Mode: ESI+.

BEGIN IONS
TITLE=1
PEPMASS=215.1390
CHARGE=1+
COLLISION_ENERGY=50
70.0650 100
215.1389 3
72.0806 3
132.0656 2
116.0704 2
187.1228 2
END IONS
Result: [M+H]+ of C10H18N2O3; probably H-Pro-Val-OH, CC(C)C(NC(=O)C1CCCN1)C(=O)O or a near isomer. Likely class: Carboxylic acids and derivatives. Estimated probability 0.78. Retention time: 15.3 min.
Ranked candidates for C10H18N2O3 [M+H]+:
  H-Pro-Val-OH, CC(C)C(NC(=O)C1CCCN1)C(=O)O 0.78
  other 0.22
Peak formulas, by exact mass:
  m/z 215.1389 precursor
  m/z 70.0650 C4H8N+

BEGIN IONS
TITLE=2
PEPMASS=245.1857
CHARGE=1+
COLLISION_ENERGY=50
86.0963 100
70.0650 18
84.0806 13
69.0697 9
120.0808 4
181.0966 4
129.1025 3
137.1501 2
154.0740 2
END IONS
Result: Tentatively H-Leu-Ile-OH, CCC(C)C(NC(=O)C(N)CC(C)C)C(=O)O or a related isomer (C12H24N2O3, [M+H]+). Likely class: Carboxylic acids and derivatives. Estimated probability 0.57. Retention time: 15.3 min.
Peak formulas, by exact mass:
  m/z 120.0808 C8H10N+
  m/z 86.0963 C5H12N+
  m/z 84.0806 C5H10N+
  m/z 70.0650 C4H8N+
  m/z 69.0697 C5H9+

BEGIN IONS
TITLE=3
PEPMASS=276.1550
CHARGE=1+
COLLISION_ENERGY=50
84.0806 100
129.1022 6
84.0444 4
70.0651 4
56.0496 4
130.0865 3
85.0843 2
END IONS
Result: Tentatively lysylglutamic acid, NCCCCC(N)C(=O)NC(CCC(=O)O)C(=O)O or a related isomer (C11H21N3O5, [M+H]+). Likely class: Carboxylic acids and derivatives. Estimated probability 0.54. Retention time: 15.3 min.
Ranked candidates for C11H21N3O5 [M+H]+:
  lysylglutamic acid, NCCCCC(N)C(=O)NC(CCC(=O)O)C(=O)O 0.54
  gamma-Glutamyllysine, NCCCCC(NC(=O)CCC(N)C(=O)O)C(=O)O 0.03
  other 0.43
Peak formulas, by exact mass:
  m/z 129.1022 C6H13N2O+
  m/z 84.0806 C5H10N+

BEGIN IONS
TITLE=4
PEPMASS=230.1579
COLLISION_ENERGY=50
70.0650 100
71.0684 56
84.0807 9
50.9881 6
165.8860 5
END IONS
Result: Ion formula C11H21N2O3+; adduct and structure open. The selected precursor is its M+1 isotope peak. Estimated probability 0.93. Retention time: 15.3 min.

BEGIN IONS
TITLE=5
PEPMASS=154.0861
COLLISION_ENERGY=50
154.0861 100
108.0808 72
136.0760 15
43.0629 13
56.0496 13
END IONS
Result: C8H12NO2+; most likely C8H11NO2 as [M+H]+. No structure assigned. Estimated probability 0.78. Retention time: 15.3 min.
Peak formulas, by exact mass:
  m/z 154.0861 precursor
  m/z 136.0760 C8H10NO+ loss of H2O
  m/z 108.0808 C7H10N+ loss of CH2O2
  m/z 56.0496 C3H6N+ loss of C5H6O2

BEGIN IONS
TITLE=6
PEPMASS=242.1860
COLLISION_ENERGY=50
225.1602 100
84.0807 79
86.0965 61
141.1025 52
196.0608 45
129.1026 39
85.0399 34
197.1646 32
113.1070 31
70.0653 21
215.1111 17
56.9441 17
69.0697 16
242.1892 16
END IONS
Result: C12H24N3O2+; most likely C12H23N3O2 as [M+H]+. No structure assigned. Estimated probability 0.87. Retention time: 15.3 min.
Ranked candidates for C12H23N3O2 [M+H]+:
  3-(4-aminobutyl)-6-(2-methylpropyl)piperazine-2,5-dione, CC(C)CC1NC(=O)C(CCCCN)NC1=O 0.34
  3-(4-aminobutyl)-6-[(2S)-butan-2-yl]piperazine-2,5-dione, CCC(C)C1NC(=O)C(CCCCN)NC1=O (in silico) 0.05
  other 0.61
Peak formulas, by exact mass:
  m/z 225.1602 C12H21N2O2+ loss of NH3
  m/z 197.1646 C11H21N2O+ loss of CH3NO
  m/z 141.1025 C7H13N2O+
  m/z 129.1026 C6H13N2O+
  m/z 113.1070 C6H13N2+
  m/z 86.0965 C5H12N+
  m/z 85.0399 C3H5N2O+
  m/z 84.0807 C5H10N+
  m/z 70.0653 C4H8N+
  m/z 69.0697 C5H9+

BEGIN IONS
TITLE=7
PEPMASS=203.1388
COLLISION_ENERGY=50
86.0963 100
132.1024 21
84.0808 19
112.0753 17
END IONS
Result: C9H19N2O3+; most likely C9H18N2O3 as [M+H]+. No structure assigned. Likely class: Carboxylic acids and derivatives. Estimated probability 0.72. Retention time: 15.3 min.
Ranked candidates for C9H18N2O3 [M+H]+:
  Ala-Ile, CCC(C)C(NC(=O)C(C)N)C(=O)O 0.29
  Ala-Leu, CC(C)CC(NC(=O)C(C)N)C(=O)O 0.04
  other 0.67
Peak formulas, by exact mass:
  m/z 132.1024 C6H14NO2+ loss of C3H5NO
  m/z 112.0753 C6H10NO+ loss of C3H9NO2
  m/z 86.0963 C5H12N+
  m/z 84.0808 C5H10N+

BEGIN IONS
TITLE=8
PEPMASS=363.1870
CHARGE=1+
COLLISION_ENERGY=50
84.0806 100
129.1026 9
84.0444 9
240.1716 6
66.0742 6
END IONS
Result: Best ion formula, uncertain: C14H27N4O7+. Estimated probability 0.54. Retention time: 15.3 min.
Ranked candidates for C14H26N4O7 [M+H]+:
  Lys-Ser-Glu, NCCCCC(N)C(=O)NC(CO)C(=O)NC(CCC(=O)O)C(=O)O 0.11
  Asp-Lys-Thr, CC(O)C(NC(=O)C(CCCCN)NC(=O)C(N)CC(=O)O)C(=O)O 0.05
  Ser-Glu-Lys, NCCCCC(NC(=O)C(CCC(=O)O)NC(=O)C(N)CO)C(=O)O 0.04
  Lys-Glu-Ser, NCCCCC(N)C(=O)NC(CCC(=O)O)C(=O)NC(CO)C(=O)O 0.03
  glutamylseryllysine, NCCCCC(NC(=O)C(CO)NC(=O)C(N)CCC(=O)O)C(=O)O 0.03
  other 0.74
Peak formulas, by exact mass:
  m/z 129.1026 C6H13N2O+
  m/z 84.0806 C5H10N+
  m/z 84.0444 C4H6NO+

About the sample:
Source: Escherichia coli
Instrument: Thermo Orbitrap Exploris 240
Run details: time: 0 h; treatment: untreated growth control; strain: clinical isolate; material: culture supernatant
Dataset: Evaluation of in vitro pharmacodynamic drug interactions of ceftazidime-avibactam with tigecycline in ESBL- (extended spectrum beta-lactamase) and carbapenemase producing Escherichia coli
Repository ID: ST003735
